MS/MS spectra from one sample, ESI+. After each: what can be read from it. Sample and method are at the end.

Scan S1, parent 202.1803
strong (>30%): 102.091 [C5H12NO+] 202.180 [precursor]
medium (5-30%): 62.060 [C2H8NO+] 139.073
weak (<5%): 57.070 84.081 85.065 [C5H9O+] 103.095 123.117 [C9H15+ (loss of C2H9NO2)] 129.031 140.078 146.117 [C7H16NO2+ (loss of C4H8)] 151.073 156.036 171.042 193.055
Interpretation: Likely 4-Hydroxy-1-(2-hydroxyethyl)-2,2,6,6-tetramethylpiperidine, CC1(C)CC(O)CC(C)(C)N1CCO (C11H23NO2, [M+H]+). Confidence 0.77. Retention 0.3 min.
Chance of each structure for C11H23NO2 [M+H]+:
  4-Hydroxy-1-(2-hydroxyethyl)-2,2,6,6-tetramethylpiperidine, CC1(C)CC(O)CC(C)(C)N1CCO, p=77%
  1-(2-hydroxyethyl)-2,2,5,6-tetramethylpiperidin-4-ol, CC1C(O)CC(C)(C)N(CCO)C1C, p=4%
  1-(2-hydroxyethyl)-2,2,5,5-tetramethylpiperidin-4-ol, CC1(C)CN(CCO)C(C)(C)CC1O, p=4%
  something else, p=15%

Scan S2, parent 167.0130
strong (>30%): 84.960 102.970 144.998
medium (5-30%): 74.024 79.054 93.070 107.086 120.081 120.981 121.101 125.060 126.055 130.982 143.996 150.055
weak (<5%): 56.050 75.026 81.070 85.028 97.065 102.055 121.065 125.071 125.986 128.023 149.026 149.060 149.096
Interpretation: Likely inorganic or metal-containing ion. A better scan would help confirm this. Confidence 0.78. Retention 0.3 min.

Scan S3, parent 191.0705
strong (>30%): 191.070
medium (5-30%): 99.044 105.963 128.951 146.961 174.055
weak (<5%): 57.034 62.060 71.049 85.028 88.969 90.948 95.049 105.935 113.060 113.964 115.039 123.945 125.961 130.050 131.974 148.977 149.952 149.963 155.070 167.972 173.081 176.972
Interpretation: Best ion formula, uncertain: C11H11O3+. A better scan would help confirm this. Retention 0.3 min.

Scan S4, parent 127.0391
strong (>30%): 127.039 [precursor]
medium (5-30%): 85.051 109.028 [C6H5O2+ (loss of H2O)]
weak (<5%): 53.039 [C4H5+ (loss of C2H2O3)] 55.018 [C3H3O+ (loss of C3H4O2)] 55.055 [C4H7+ (loss of C2O3)] 57.034 [C3H5O+ (loss of C3H2O2)] 67.054 69.034 [C4H5O+ (loss of C2H2O2)] 71.049 [C4H7O+ (loss of C2O2)] 80.049 81.034 [C5H5O+ (loss of CH2O2)] 81.070 82.065 83.049 [C5H7O+ (loss of CO2)] 84.044 84.960 85.028 [C4H5O2+ (loss of C2H2O)] 86.060 98.060 99.044 [C5H7O2+ (loss of CO)] 100.076 108.044 109.065 110.024 110.060
Interpretation: The ion is C6H7O3+. Confidence 1.00. Retention 0.3 min.

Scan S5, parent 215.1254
strong (>30%): 139.073 151.073 215.125 [precursor]
medium (5-30%): 76.076 [C3H10NO+] 100.076 116.107 183.099 [C6H11N6O+ (loss of CH4O)]
weak (<5%): 72.081 116.071 152.076 153.088 171.099 172.097
Interpretation: Tentatively 2-N,4-N-bis(methoxymethyl)-1,3,5-triazine-2,4,6-triamine, COCNc1nc(N)nc(NCOC)n1 (C7H14N6O2, [M+H]+). Confidence 0.67. Retention 0.2 min.
Chance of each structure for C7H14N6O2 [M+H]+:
  2-N,4-N-bis(methoxymethyl)-1,3,5-triazine-2,4,6-triamine, COCNc1nc(N)nc(NCOC)n1, p=67%
  2-N,2-N-bis(methoxymethyl)-1,3,5-triazine-2,4,6-triamine, COCN(COC)c1nc(N)nc(N)n1, p=10%
  something else, p=23%

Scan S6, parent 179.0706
strong (>30%): 133.065 [C9H9O+ (loss of CH2O2)] 157.018 161.060 [C10H9O2+ (loss of H2O)] 179.071 [precursor]
medium (5-30%): 55.018 [C3H3O+] 57.034 [C3H5O+] 69.034 [C4H5O+] 73.028 [C3H5O2+] 79.054 [C6H7+] 85.028 [C4H5O2+ (loss of C6H6O)] 95.049 [C6H7O+ (loss of C4H4O2)] 97.028 [C5H5O2+ (loss of C5H6O)] 105.070 [C8H9+ (loss of C2H2O3)] 107.049 [C7H7O+ (loss of C3H4O2)] 108.044 119.049 [C8H7O+ (loss of C2H4O2)] 120.045 123.044 [C7H7O2+ (loss of C3H4O)] 135.044 [C8H7O2+ (loss of C2H4O)] 137.060 [C8H9O2+ (loss of C2H2O)] 147.044 [C9H7O2+ (loss of CH4O)] 149.060 [C9H9O2+ (loss of CH2O)] 151.076 [C9H11O2+ (loss of CO)] 152.071 155.975
weak (<5%): 81.070 [C6H9+ (loss of C4H2O3)] 91.054 [C7H7+ (loss of C3H4O3)] 133.101
Interpretation: Ion C10H11O3+, likely [M+H]+ of C10H10O3; structure open. Confidence 0.81. Retention 0.3 min.

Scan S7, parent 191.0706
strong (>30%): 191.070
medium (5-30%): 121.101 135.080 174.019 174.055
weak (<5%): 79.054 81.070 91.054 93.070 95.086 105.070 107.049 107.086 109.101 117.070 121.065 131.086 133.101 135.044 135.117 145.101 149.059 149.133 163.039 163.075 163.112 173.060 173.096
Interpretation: The ion is C11H11O3+. Possibly formed in the source. Retention 0.1 min.

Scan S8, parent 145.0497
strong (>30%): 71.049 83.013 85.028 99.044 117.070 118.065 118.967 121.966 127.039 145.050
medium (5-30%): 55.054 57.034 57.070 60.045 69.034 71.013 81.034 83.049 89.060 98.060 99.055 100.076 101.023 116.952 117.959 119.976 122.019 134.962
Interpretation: The ion is C6H9O4+. Retention 0.1 min.

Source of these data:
Source: Alternaria
Mass spectrometer: Q Exactive
This injection: material: fungal culture extract; method: C18 reverse phase, positive ESI, Q Exactive; time: 3 weeks; extract: ethyl acetate
Study: Chemical and Genetic Fungal Diversity
Accession: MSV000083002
